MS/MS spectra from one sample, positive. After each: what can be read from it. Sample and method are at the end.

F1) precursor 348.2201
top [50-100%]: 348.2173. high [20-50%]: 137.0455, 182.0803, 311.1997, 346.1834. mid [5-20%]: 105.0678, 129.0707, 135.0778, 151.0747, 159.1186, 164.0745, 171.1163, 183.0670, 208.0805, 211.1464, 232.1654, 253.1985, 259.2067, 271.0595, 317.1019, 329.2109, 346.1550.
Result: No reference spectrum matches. Formula: undetermined. By mass alone: 171.1163 C13H15+, 129.0707 C10H9+. RT 211 s.

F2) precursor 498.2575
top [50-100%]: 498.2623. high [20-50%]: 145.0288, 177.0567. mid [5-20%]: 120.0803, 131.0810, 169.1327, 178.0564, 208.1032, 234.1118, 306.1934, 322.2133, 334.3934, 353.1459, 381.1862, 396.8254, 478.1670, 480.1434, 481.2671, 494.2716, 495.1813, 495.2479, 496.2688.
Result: Ion formula probably C27H36N3O6+. A better scan would help confirm this. RT 186 s.

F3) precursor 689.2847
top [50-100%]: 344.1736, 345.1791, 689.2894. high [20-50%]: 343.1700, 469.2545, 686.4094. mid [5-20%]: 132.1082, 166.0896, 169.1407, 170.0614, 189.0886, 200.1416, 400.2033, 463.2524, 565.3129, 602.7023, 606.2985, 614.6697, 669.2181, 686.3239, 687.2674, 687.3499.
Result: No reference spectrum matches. Formula: undetermined. RT 200 s.

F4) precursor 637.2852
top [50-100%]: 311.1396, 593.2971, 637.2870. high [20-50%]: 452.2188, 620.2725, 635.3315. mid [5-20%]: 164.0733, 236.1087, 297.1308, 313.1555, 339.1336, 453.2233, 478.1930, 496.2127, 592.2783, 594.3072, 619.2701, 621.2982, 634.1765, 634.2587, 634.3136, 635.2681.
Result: C33H41N4O9+; most likely C33H40N4O9 as [M+H]+. No structure assigned. A better scan would help confirm this. (p = 0.83). RT 186 s.

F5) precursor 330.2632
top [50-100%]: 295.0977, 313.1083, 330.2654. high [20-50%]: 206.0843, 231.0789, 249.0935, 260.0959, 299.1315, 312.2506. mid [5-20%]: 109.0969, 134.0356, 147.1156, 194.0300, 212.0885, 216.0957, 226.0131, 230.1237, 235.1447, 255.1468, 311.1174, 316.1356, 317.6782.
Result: Ion formula probably C18H36NO4+. A better scan would help confirm this. Some main peaks are unassigned, so the spectrum may be mixed. RT 218 s.

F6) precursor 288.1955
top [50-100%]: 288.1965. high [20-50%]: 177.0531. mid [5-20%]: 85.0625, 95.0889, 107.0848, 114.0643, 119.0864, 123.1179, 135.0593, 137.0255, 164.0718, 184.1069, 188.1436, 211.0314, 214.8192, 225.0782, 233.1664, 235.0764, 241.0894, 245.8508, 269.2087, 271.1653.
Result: Ion formula probably C18H26NO2+. RT 237 s.

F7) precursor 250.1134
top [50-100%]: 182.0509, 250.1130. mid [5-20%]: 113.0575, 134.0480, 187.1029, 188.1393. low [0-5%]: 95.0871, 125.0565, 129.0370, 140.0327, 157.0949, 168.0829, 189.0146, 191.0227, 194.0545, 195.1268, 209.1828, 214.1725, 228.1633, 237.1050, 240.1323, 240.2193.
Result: Ion formula probably C11H16N5S+. A better scan would help confirm this. RT 268 s.

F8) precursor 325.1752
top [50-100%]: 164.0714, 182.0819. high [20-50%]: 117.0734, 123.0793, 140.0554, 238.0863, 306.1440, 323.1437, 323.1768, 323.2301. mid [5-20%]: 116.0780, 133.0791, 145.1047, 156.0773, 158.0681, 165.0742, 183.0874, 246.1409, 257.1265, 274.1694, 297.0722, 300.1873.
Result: Ion formula probably C16H25N2O5+. Another ion of the same compound would help confirm this. RT 184 s.

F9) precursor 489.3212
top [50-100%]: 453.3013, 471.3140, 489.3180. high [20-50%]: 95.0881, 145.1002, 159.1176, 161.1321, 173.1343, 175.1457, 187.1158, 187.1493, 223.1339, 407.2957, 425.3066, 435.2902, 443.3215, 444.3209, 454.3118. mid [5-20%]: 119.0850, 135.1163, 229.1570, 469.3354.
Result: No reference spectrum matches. Formula: undetermined. Mass differences fit 2 H2O to 453.3013, 3 H2O to 435.2902, CH2O2 + H2O to 425.3066. By mass alone: 161.1321 C12H17+, 159.1176 C12H15+, 135.1163 C10H15+, 119.0850 C9H11+. RT 272 s.

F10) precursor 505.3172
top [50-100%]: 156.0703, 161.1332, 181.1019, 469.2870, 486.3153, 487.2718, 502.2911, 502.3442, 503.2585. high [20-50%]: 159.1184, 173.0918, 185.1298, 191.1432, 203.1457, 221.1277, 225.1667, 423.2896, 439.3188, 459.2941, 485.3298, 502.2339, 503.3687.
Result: Ion formula probably C29H45O7+. Some main peaks are unassigned, so the spectrum may be mixed. RT 250 s.

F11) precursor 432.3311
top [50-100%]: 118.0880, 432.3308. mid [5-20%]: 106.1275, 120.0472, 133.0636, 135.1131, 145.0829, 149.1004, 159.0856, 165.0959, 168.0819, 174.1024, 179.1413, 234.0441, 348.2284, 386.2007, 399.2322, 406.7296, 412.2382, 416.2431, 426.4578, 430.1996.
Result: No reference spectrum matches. Formula: undetermined. By mass alone: 174.1024 C10H12N3+, 168.0819 C12H10N+, 135.1131 C5H15N2O2+. RT 257 s.

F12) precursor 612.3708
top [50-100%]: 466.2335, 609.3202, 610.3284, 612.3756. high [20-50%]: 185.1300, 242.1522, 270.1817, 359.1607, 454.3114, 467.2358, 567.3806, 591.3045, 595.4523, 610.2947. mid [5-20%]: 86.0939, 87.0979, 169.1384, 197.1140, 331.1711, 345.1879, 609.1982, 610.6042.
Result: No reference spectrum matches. Formula: undetermined. RT 221 s.

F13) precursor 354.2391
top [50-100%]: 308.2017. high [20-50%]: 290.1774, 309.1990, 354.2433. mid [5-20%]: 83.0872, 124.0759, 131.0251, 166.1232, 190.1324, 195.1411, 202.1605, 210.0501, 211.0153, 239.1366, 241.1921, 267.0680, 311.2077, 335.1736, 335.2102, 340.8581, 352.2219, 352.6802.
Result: Ion formula probably C18H32N3O4+. Another ion of the same compound would help confirm this. Some main peaks are unassigned, so the spectrum may be mixed. RT 242 s.

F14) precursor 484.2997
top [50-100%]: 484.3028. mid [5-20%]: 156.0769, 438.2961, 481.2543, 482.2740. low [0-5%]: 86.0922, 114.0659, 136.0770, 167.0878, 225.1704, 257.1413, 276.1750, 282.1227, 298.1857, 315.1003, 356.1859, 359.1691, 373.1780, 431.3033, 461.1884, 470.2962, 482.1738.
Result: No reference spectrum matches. Formula: undetermined. Mass differences fit CH2O2 to 438.2961. By mass alone: 156.0769 C6H10N3O2+, 114.0659 C4H8N3O+. RT 213 s.

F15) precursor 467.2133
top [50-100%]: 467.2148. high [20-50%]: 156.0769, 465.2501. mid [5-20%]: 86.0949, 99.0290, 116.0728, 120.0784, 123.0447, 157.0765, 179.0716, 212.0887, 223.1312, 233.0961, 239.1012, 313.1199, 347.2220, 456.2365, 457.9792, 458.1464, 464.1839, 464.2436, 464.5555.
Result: Ion formula probably C24H32N2NaO6+. Another ion of the same compound would help confirm this. RT 205 s.

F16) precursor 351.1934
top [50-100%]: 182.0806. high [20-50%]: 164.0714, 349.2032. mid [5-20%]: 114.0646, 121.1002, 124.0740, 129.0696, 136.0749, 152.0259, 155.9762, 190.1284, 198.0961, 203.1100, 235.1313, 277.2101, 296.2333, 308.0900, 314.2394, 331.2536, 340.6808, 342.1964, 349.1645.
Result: C18H27N2O5+; most likely C18H26N2O5 as [M+H]+. No structure assigned. A better scan would help confirm this. (p = 0.72). RT 228 s.

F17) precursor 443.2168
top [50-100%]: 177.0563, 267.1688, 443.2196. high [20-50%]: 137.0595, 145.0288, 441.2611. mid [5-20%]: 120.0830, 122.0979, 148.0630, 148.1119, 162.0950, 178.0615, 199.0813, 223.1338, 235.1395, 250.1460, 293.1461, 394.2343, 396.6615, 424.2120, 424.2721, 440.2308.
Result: Ion formula probably C24H31N2O6+. RT 220 s.

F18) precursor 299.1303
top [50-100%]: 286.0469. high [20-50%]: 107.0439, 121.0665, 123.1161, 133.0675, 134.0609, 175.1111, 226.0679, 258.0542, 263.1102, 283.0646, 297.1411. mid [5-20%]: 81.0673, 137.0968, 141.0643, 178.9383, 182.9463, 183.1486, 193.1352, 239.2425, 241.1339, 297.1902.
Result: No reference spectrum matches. Formula: undetermined. Mass differences fit 2 H2O to 263.1102. By mass alone: 137.0968 C9H13O+. RT 271 s.

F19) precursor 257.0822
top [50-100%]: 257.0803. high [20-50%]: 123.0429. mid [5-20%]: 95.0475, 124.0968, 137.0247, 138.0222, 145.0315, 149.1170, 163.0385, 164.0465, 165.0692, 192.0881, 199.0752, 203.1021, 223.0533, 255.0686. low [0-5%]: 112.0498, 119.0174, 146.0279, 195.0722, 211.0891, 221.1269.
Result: Ion formula probably C15H13O4+. A better scan would help confirm this. RT 218 s.

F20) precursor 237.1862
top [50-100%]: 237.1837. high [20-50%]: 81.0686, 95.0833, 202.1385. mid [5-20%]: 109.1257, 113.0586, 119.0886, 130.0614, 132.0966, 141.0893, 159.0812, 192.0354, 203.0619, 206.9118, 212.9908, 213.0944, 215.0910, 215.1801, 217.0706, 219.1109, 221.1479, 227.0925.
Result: The ion is C15H25O2+. A better scan would help confirm this. Some main peaks are unassigned, so the spectrum may be mixed. RT 211 s.

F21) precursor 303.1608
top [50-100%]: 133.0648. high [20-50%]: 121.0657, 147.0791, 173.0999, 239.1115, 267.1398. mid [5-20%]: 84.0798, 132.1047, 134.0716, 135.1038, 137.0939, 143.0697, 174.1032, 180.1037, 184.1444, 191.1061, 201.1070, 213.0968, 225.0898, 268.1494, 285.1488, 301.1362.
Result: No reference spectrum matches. Formula: undetermined. Mass differences fit 2 H2O to 267.1398. By mass alone: 121.0657 C8H9O+. RT 189 s.

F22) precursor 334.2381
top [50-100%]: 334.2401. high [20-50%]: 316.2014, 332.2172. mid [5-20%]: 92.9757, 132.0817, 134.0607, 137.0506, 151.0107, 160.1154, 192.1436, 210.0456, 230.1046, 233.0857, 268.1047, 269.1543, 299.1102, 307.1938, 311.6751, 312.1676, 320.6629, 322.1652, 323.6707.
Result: Ion formula probably C20H32NO3+. Some main peaks are unassigned, so the spectrum may be mixed. RT 254 s.

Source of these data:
Organism: Mus musculus
Mass spectrometer: maXis
Preparation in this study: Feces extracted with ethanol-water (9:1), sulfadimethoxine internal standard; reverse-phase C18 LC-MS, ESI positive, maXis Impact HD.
Extract: ethanol-water (9:1)
Health: NASH, CD8KO
Strain: C57Bl/6
Treatment: normal chow diet
Time: 6 months
Genotype: Cd8a knockout
Method: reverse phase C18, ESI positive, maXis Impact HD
Antibiotics: none
Material: feces
Project: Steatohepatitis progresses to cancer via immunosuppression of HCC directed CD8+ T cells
